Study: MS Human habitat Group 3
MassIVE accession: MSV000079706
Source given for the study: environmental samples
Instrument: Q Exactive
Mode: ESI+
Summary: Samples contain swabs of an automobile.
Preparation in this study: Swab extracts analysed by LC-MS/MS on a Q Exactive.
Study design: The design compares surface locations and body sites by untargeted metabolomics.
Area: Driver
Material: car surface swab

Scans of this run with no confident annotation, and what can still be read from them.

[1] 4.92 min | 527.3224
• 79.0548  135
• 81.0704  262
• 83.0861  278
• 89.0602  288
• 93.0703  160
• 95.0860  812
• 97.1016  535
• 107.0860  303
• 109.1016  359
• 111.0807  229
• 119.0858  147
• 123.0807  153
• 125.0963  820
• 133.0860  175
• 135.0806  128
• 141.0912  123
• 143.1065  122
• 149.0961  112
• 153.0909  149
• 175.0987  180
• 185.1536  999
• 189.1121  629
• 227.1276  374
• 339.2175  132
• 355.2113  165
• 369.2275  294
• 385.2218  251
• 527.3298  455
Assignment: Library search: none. Ranked ion formulas (unconfirmed): C28H47O9+, score 0.55. Under C28H47O9+: main product ions: 385.2218 C20H33O7+, 369.2275 C20H33O6+, 355.2113 C19H31O6+, 339.2175 C19H31O5+, 227.1276 C12H19O4+, 189.1121 C9H17O4+, 185.1536 C11H21O2+, 153.0909 C9H13O2+, 149.0961 C10H13O+, 143.1065 C8H15O2+, 141.0912 C8H13O2+, 135.0806 C9H11O+, 125.0963 C8H13O+, 123.0807 C8H11O+, 119.0858 C9H11+, 111.0807 C7H11O+, 109.1016 C8H13+, 107.0860 C8H11+, 97.1016 C7H13+, 95.0860 C7H11+, 93.0703 C7H9+, 89.0602 C4H9O2+, 83.0861 C6H11+, 81.0704 C6H9+, 79.0548 C6H7+.

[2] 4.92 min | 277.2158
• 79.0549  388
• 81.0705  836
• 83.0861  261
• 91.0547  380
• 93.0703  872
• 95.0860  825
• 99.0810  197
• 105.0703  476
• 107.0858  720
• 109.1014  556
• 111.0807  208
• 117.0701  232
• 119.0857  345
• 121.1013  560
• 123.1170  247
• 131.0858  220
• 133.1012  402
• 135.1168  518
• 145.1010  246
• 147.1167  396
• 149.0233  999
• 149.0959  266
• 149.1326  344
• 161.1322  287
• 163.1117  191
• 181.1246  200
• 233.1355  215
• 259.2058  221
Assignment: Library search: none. No confident formula. Mass differences fit H2O to 259.2058. By mass alone: 163.1117 C11H15O+, 161.1322 C12H17+, 149.1326 C11H17+, 147.1167 C11H15+, 145.1010 C11H13+, 135.1168 C10H15+, 131.0858 C10H11+, 123.1170 C9H15+, 121.1013 C9H13+, 119.0857 C9H11+, 117.0701 C9H9+, 111.0807 C7H11O+, 109.1014 C8H13+, 107.0858 C8H11+, 105.0703 C8H9+, 99.0810 C6H11O+, 95.0860 C7H11+, 93.0703 C7H9+, 91.0547 C7H7+, 83.0861 C6H11+, 81.0705 C6H9+, 79.0549 C6H7+.

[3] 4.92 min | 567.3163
• 79.0549  69 C6H7+
• 81.0705  106 C6H9+
• 83.0861  98 C6H11+
• 89.0602  124 C4H9O2+
• 93.0703  89 C7H9+
• 95.0497  55 C6H7O+
• 95.0860  141 C7H11+
• 97.1016  153 C7H13+
• 99.0454  71
• 105.0705  61 C8H9+
• 107.0859  138 C8H11+
• 109.0652  70 C7H9O+
• 109.1015  97 C8H13+
• 121.1015  67 C9H13+
• 123.0806  75 C8H11O+
• 125.0963  243 C8H13O+
• 133.0861  77
• 133.1012  67
• 135.0804  79 C9H11O+
• 137.0978  64
• 145.1010  63 C11H13+
• 153.0910  283 C9H13O2+
• 189.1122  172 C9H17O4+
• 227.1270  167 C12H19O4+
• 317.1121  64
• 379.2098  178 C19H32NaO6+
• 409.2201  63 C20H34NaO7+
• 567.3138  999 precursor
Assignment: C28H48NaO10+; most likely C28H48O10 as [M+Na]+. No structure assigned. This ion alone may not settle the call.

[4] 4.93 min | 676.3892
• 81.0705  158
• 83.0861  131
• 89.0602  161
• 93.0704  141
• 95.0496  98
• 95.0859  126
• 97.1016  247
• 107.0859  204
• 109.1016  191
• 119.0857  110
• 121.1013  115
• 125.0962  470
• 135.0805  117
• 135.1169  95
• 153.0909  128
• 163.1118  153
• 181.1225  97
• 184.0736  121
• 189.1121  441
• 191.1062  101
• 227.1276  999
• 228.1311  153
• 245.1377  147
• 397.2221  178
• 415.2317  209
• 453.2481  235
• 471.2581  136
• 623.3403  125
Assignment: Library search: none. Ranked ion formulas (unconfirmed): C33H58NO13+, score 0.58. If right, neutral C33H54O13, [M+NH4]+. Under C33H58NO13+: main product ions: 623.3403 C33H51O11+, 471.2581 C24H39O9+, 453.2481 C24H37O8+, 415.2317 C21H35O8+, 397.2221 C21H33O7+, 245.1377 C12H21O5+, 227.1276 C12H19O4+, 191.1062 C12H15O2+, 189.1121 C9H17O4+, 181.1225 C11H17O2+, 163.1118 C11H15O+, 153.0909 C9H13O2+, 135.1169 C10H15+, 135.0805 C9H11O+, 125.0962 C8H13O+, 121.1013 C9H13+, 119.0857 C9H11+, 109.1016 C8H13+, 107.0859 C8H11+, 97.1016 C7H13+, 95.0859 C7H11+, 95.0496 C6H7O+, 93.0704 C7H9+, 89.0602 C4H9O2+, 83.0861 C6H11+, 81.0705 C6H9+.

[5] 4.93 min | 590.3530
• 81.0705  112 C6H9+
• 83.0861  189 C6H11+
• 93.0704  105 C7H9+
• 95.0860  307 C7H11+
• 97.1016  388 C7H13+
• 107.0858  195 C8H11+
• 109.1015  138 C8H13+
• 121.1013  98 C9H13+
• 125.0963  645 C8H13O+
• 135.0805  107 C9H11O+
• 137.0597  615 C8H9O2+
• 151.0753  124 C9H11O2+
• 153.0910  104 C9H13O2+
• 171.1029  133
• 175.0752  124 C11H11O2+
• 189.0930  152
• 189.1137  628
• 203.1084  171
• 205.0497  166 C11H9O4+
• 213.1119  161 C11H17O4+
• 227.1277  999 C12H19O4+
• 228.1307  143
• 245.1378  157 C12H21O5+
• 247.0600  248 C13H11O5+
• 385.2210  314 C20H33O7+
• 397.2212  181 C21H33O7+
• 415.2324  174 C21H35O8+
• 555.3152  218 C29H47O10+
Assignment: Tentative composition C29H52NO11+.

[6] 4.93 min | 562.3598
• 79.0547  160 C6H7+
• 81.0705  217 C6H9+
• 83.0861  374 C6H11+
• 89.0603  169 C4H9O2+
• 95.0860  773 C7H11+
• 97.1016  536 C7H13+
• 107.0859  302 C8H11+
• 109.1015  439 C8H13+
• 111.0807  243 C7H11O+
• 119.0857  163 C9H11+
• 125.0962  999 C8H13O+
• 149.0964  162 C10H13O+
• 159.1029  174
• 173.1188  172
• 175.0967  270 C8H15O4+
• 189.1122  850 C9H17O4+
• 213.1115  201 C11H17O4+
• 227.1275  822 C12H19O4+
• 235.0971  178 C13H15O4+
• 245.1379  241 C12H21O5+
• 355.2110  275 C19H31O6+
• 357.2275  193 C19H33O6+
• 369.2272  374 C20H33O6+
• 385.2218  594 C20H33O7+
• 387.2377  215 C20H35O7+
• 399.2368  197 C21H35O7+
• 527.3211  621 C28H47O9+
• 528.3243  215
Assignment: Tentative composition C28H52NO10+.

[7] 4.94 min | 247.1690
• 79.0548  67 C6H7+
• 81.0705  106 C6H9+
• 91.0548  117 C7H7+
• 93.0704  138 C7H9+
• 95.0861  120 C7H11+
• 105.0703  129 C8H9+
• 107.0860  146 C8H11+
• 109.1015  69 C8H13+
• 119.0858  141 C9H11+
• 121.1014  125 C9H13+
• 124.0871  999
• 125.0904  66
• 131.0856  81 C10H11+
• 133.1012  157
• 135.0805  92 C9H11O+
• 145.1013  145 C11H13+
• 147.1167  79 C11H15+
• 165.0912  79 C10H13O2+
• 169.1033  65
• 185.1326  94 C14H17+
• 187.1481  402 C14H19+
• 188.1514  76
• 201.1276  81 C14H17O+
• 201.1634  96 C15H21+
• 211.1481  260 C16H19+
• 229.1587  260 C16H21O+
• 230.1618  62
• 247.1691  874 precursor
Assignment: The ion is C16H23O2+.

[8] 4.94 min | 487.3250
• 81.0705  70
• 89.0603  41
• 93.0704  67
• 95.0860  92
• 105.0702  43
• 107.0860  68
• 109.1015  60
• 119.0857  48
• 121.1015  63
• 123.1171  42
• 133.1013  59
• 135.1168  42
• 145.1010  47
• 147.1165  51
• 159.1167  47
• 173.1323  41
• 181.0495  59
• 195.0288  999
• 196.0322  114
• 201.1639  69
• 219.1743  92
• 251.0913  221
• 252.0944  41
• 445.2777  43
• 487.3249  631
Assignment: Tentative composition C24H48NaO8+. This ion alone may not settle the call.

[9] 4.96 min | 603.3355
• 79.0549  129 C6H7+
• 81.0704  189 C6H9+
• 83.0861  160 C6H11+
• 89.0602  278 C4H9O2+
• 93.0704  144 C7H9+
• 95.0860  238 C7H11+
• 97.1016  388 C7H13+
• 101.0601  111 C5H9O2+
• 107.0859  291 C8H11+
• 109.1015  204 C8H13+
• 111.0807  111 C7H11O+
• 119.0856  117 C9H11+
• 121.1013  107 C9H13+
• 123.0806  125 C8H11O+
• 125.0962  673 C8H13O+
• 133.0860  185
• 135.0804  115 C9H11O+
• 153.0912  223 C9H13O2+
• 171.1035  124
• 189.1121  654 C9H17O4+
• 227.1275  999 C12H19O4+
• 228.1313  130
• 245.1419  162
• 397.2220  394 C21H33O7+
• 399.2398  162 C21H35O7+
• 415.2325  362 C21H35O8+
• 567.3163  117 C30H47O10+
• 569.3318  108
Assignment: Tentative composition C30H51O12+.

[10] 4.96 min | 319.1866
• 81.0704  275 C6H9+
• 83.0497  324 C5H7O+
• 83.0861  159 C6H11+
• 84.0450  687 C4H6NO+
• 85.0653  131 C5H9O+
• 86.0606  247 C4H8NO+
• 91.0548  133 C7H7+
• 93.0703  170 C7H9+
• 95.0860  272 C7H11+
• 105.0703  129 C8H9+
• 107.0859  393 C8H11+
• 109.1015  280 C8H13+
• 119.0858  144 C9H11+
• 121.1015  173 C9H13+
• 122.1093  322
• 123.1171  999 C9H15+
• 124.1202  118
• 125.0962  565 C8H13O+
• 133.1012  168
• 135.1183  107
• 147.1168  257 C11H15+
• 159.1168  122 C12H15+
• 170.1175  289 C9H16NO2+
• 195.0291  209
• 255.2109  295
• 273.2211  926
• 274.2244  293
• 301.2217  228
Assignment: Tentative composition C14H27N2O6+. This ion alone may not settle the call.

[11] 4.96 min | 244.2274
• 81.0705  117 C6H9+
• 83.0861  94 C6H11+
• 85.1018  197 C6H13+
• 95.0860  338 C7H11+
• 96.0895  37
• 97.1016  67 C7H13+
• 109.1015  209 C8H13+
• 123.1170  47 C9H15+
• 183.1743  137 C12H23O+
• 226.2164  245 C14H28NO+
• 227.2004  859 C14H27O2+
• 228.2038  163
• 244.2270  999 precursor
Assignment: [M+H]+ of C14H29NO2; a weak lead is N-lauroylethanolamine, CCCCCCCCCCCC(=O)NCCO or something close to it. Class: Organonitrogen compounds.
Candidates for C14H29NO2 [M+H]+, with the chance of each: N-lauroylethanolamine, CCCCCCCCCCCC(=O)NCCO (0.52); N-(3-hydroxypropyl)undecanamide, CCCCCCCCCCC(=O)NCCCO (0.11); 2-aminoethyl dodecanoate, CCCCCCCCCCCC(=O)OCCN (0.05); other (0.32)

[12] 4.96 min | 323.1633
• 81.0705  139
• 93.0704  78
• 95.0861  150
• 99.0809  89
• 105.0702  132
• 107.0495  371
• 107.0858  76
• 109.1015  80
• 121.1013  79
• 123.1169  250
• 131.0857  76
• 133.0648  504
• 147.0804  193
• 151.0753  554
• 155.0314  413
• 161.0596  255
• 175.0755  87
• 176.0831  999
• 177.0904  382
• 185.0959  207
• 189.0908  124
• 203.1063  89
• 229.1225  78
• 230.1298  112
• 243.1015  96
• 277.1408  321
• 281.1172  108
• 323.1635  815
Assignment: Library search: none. Ranked ion formulas (unconfirmed): C21H23O3+, score 0.70. Under C21H23O3+: fragment formulas: 281.1172 C18H17O3+, 243.1015 C15H15O3+, 229.1225 C15H17O2+, 203.1063 C13H15O2+, 189.0908 C12H13O2+, 185.0959 C13H13O+, 177.0904 C11H13O2+, 175.0755 C11H11O2+, 161.0596 C10H9O2+, 151.0753 C9H11O2+, 147.0804 C10H11O+, 133.0648 C9H9O+, 131.0857 C10H11+, 123.1169 C9H15+, 121.1013 C9H13+, 109.1015 C8H13+, 107.0858 C8H11+, 107.0495 C7H7O+, 105.0702 C8H9+, 99.0809 C6H11O+, 95.0861 C7H11+, 93.0704 C7H9+, 81.0705 C6H9+. Mass differences fit C3H6 to 281.1172.

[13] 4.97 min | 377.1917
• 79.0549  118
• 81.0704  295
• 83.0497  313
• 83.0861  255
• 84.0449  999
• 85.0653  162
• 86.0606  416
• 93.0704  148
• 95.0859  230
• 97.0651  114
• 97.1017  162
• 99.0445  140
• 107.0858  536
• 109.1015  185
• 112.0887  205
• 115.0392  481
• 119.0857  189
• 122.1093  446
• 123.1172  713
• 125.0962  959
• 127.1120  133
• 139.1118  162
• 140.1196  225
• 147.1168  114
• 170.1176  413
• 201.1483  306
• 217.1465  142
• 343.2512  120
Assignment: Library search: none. Ranked ion formulas (unconfirmed): C16H29N2O8+, score 0.53. If right, neutral C16H28N2O8, [M+H]+. Under C16H29N2O8+: main product ions: 201.1483 C11H21O3+, 170.1176 C9H16NO2+, 147.1168 C11H15+, 139.1118 C9H15O+, 127.1120 C8H15O+, 125.0962 C8H13O+, 123.1172 C9H15+, 119.0857 C9H11+, 115.0392 C5H7O3+, 109.1015 C8H13+, 107.0858 C8H11+, 99.0445 C5H7O2+, 97.1017 C7H13+, 97.0651 C6H9O+, 95.0859 C7H11+, 93.0704 C7H9+, 86.0606 C4H8NO+, 85.0653 C5H9O+, 84.0449 C4H6NO+, 83.0861 C6H11+, 83.0497 C5H7O+, 81.0704 C6H9+, 79.0549 C6H7+.

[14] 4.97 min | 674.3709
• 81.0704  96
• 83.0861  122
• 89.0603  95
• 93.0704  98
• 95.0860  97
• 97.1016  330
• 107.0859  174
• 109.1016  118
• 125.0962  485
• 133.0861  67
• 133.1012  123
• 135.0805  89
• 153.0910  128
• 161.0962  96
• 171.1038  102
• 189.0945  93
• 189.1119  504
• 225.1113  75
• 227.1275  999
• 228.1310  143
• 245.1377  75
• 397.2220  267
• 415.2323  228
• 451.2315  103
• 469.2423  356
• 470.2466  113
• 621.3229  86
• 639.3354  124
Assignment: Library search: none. No confident formula. Mass differences fit H2O + NH3 to 639.3354. By mass alone: 135.0805 C9H11O+, 125.0962 C8H13O+, 109.1016 C8H13+, 107.0859 C8H11+, 97.1016 C7H13+, 95.0860 C7H11+, 93.0704 C7H9+, 89.0603 C4H9O2+, 83.0861 C6H11+, 81.0704 C6H9+.

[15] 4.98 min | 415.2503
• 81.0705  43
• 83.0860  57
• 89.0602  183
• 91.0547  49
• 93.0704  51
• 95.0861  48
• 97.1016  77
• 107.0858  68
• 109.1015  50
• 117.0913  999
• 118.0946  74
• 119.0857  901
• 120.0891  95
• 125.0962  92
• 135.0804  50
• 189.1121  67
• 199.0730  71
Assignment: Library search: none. No confident formula. By mass alone: 135.0804 C9H11O+, 125.0962 C8H13O+, 119.0857 C9H11+, 117.0913 C6H13O2+, 107.0858 C8H11+, 97.1016 C7H13+, 93.0704 C7H9+, 89.0602 C4H9O2+, 83.0860 C6H11+.
